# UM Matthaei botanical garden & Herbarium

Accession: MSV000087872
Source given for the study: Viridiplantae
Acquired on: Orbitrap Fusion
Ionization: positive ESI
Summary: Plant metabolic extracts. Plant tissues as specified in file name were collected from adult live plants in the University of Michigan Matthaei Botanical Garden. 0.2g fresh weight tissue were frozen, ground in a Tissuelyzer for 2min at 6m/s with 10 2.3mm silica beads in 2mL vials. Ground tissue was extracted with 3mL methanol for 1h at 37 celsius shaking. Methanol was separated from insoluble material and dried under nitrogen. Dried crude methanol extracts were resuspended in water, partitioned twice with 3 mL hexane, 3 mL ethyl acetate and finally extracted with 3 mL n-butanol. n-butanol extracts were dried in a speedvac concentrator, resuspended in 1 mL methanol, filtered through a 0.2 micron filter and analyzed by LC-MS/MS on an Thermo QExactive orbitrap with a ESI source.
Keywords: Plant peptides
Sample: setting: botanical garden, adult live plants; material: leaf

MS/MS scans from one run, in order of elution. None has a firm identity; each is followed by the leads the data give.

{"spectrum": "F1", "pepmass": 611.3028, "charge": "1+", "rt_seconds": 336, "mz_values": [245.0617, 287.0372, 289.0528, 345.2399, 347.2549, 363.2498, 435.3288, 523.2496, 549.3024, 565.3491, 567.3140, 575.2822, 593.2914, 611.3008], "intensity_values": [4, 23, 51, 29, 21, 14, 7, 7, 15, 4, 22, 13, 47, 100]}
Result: Neutral losses: 2 H2O to 575.2822, CO2 to 567.3140.

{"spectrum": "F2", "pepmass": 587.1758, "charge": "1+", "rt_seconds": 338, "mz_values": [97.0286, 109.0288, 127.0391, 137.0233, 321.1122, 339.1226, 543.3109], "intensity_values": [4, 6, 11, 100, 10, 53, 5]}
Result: Best ion formula, uncertain: C29H31O13+. Confidence 0.78.
Fragment ions: 339.1226: C20H19O5+ | 321.1122: C20H17O4+ | 137.0233: C7H5O3+ | 127.0391: C6H7O3+ | 109.0288: C6H5O2+ | 97.0286: C5H5O2+

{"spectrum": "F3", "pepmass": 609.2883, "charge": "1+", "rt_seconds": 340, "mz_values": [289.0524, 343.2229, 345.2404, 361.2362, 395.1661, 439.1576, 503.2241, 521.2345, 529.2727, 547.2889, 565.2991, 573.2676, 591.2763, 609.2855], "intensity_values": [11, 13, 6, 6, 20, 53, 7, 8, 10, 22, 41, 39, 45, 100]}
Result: Neutral losses: 2 H2O to 573.2676, CO2 to 565.2991.
